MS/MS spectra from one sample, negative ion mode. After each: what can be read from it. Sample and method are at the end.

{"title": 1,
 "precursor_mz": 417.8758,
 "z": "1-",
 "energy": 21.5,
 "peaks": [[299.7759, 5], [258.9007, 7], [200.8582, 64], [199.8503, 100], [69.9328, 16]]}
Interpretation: Reads as inorganic or metal-containing ion. Eluted at 8.7 min.

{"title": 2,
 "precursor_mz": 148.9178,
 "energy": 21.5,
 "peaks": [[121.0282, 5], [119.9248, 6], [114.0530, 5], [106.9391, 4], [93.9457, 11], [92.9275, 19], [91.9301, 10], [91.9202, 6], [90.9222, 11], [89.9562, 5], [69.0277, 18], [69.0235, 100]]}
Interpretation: Reads as inorganic or metal-containing ion. A better scan would help confirm this. Eluted at 8.7 min.

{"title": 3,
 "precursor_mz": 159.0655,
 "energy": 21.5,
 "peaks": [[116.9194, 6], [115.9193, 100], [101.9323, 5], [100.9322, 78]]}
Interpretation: Reads as inorganic or metal-containing ion. The spectrum may be mixed. Eluted at 8.7 min.

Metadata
Species: Solanum lycopersicum
Acquired on: Thermo Q Exactive Plus Orbitrap
Study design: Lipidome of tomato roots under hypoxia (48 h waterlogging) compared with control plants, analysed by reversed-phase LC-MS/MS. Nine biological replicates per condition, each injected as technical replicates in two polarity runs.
Material: roots
Treatment: hypoxia (48 h waterlogging)
Method: C30 reversed phase, negative mode
Extract: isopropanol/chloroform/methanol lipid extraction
Strain: Moneymaker
Project: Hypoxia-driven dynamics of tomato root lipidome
